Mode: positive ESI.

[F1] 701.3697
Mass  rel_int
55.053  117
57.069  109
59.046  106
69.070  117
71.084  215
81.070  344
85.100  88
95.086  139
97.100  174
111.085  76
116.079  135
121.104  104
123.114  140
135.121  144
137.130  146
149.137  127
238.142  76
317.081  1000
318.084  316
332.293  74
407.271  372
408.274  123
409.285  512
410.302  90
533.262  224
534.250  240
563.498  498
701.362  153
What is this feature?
Low-mass fragments fit 97.100 C7H13+, 95.086 C7H11+, 85.100 C6H13+, 81.070 C6H9+, 71.084 C5H11+, 69.070 C5H9+, 57.069 C4H9+, 55.053 C4H7+. Formula: undetermined. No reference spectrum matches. Elutes at 2.9 min.

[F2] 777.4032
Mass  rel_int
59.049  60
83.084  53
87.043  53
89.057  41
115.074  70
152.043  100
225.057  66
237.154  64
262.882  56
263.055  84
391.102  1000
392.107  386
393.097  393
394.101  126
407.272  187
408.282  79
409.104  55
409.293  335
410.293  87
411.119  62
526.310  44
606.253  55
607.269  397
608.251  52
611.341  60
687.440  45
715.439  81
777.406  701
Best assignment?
Low-mass fragments fit 87.043 C4H7O2+, 83.084 C6H11+, 59.049 C3H7O+. Formula: undetermined. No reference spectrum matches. Elutes at 3.0 min.

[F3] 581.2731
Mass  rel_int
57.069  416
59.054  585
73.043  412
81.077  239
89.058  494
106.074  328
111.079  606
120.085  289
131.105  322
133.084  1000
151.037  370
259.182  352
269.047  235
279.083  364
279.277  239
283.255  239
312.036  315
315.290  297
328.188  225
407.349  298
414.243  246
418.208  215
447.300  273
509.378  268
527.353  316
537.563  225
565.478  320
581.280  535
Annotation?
Low-mass fragments fit 89.058 C4H9O2+, 57.069 C4H9+. Often a marker: 89.058 (polyethylene glycol unit); isomers are possible. Formula: undetermined. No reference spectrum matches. Elutes at 3.0 min.

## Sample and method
Source: Antarctic bacteria
MS platform: Agilent QTOF
Medium: ISP4
Treatment: sodium nitroprusside (SNP)
Project: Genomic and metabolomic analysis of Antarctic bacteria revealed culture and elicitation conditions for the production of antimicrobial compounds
Keywords: Metabolome, Antarctic, Bacteria
